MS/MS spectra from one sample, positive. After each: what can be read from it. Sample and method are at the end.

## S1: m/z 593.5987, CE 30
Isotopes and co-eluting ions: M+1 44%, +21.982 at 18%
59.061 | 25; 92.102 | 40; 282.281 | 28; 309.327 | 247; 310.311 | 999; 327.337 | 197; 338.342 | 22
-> Ion formula probably C38H77N2O2+. The call may need more than this one scan. tR 3.2 min.

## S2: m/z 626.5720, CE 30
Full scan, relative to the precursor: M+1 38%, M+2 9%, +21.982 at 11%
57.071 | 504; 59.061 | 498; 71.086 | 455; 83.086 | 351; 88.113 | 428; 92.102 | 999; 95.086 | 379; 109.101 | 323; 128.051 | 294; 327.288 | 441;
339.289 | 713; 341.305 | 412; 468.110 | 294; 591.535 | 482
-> Composition C38H76NO5+; not identified further. This scan alone may not settle the call. tR 3.2 min.

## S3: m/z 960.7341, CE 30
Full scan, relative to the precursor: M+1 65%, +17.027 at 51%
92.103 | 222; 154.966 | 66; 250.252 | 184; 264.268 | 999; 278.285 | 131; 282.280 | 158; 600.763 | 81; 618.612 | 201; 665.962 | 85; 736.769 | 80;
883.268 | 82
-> Ion formula probably C53H102NO13+. This scan alone may not settle the call. tR 3.2 min.

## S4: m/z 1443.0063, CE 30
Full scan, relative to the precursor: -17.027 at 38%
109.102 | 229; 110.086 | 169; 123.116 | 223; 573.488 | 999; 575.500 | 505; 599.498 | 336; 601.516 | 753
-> Ion formula probably C79H146NO17P2+. This scan alone may not settle the call. Some main peaks are unassigned, so the spectrum may be mixed. tR 3.2 min.

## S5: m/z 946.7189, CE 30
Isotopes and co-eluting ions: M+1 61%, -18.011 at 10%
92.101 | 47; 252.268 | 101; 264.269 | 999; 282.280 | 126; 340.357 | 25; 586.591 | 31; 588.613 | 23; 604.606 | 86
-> Ion formula probably C52H100NO13+. This scan alone may not settle the call. tR 3.1 min.

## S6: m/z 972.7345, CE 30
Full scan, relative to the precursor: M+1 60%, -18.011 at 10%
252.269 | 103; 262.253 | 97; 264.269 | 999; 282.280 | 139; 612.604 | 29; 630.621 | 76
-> Ion formula probably C54H102NO13+. The call may need more than this one scan. tR 3.1 min.

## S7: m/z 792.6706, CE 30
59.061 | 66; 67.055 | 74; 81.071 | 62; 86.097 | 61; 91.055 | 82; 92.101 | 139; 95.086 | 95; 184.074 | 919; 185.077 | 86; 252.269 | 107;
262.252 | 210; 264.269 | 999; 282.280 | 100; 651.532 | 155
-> By mass alone: 95.086 C7H11+, 91.055 C7H7+, 86.097 C5H12N+, 81.071 C6H9+, 67.055 C5H7+, 59.061 C2H7N2+. Formula: undetermined. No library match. The spectrum may be mixed. tR 3.1 min.

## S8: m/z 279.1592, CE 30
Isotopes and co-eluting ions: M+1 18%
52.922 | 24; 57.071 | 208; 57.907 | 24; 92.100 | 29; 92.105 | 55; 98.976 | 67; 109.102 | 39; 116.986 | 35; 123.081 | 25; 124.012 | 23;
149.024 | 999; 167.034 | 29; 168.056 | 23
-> [M+H]+ of C16H22O4; best candidate, uncertain: MEHP, CCCCC(CC)COC(=O)c1ccccc1C(=O)O. Likely class: Benzene and substituted derivatives. tR 3.1 min.
Chance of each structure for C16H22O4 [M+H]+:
  MEHP, CCCCC(CC)COC(=O)c1ccccc1C(=O)O, p=54%
  Dibutyl phthalate, CCCCOC(=O)c1ccccc1C(=O)OCCCC, p=8%
  Octyl hydrogen phthalate, CCCCCCCCOC(=O)c1ccccc1C(=O)O, p=6%
  Diisobutyl phthalate, CC(C)COC(=O)c1ccccc1C(=O)OCC(C)C, p=4%
  other, p=28%
Fragment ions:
  m/z 149.024 C8H5O3+
  m/z 57.071 C4H9+

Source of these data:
Organism or sample type: Homo sapiens
Mass spectrometer: Thermo Q Exactive Orbitrap
This injection: extract: methanol; strain: A375; material: melanoma cells; method: positive ion mode, C18 reversed phase; chromatography: Reversed phase; Phenomenex Kinetex C18 (30 x 2.1mm,1.7 um)
Study: Ranolazine induced metabolic rewiring improves melanoma responses to targeted therapy and immunotherapy - lipidomics
Repository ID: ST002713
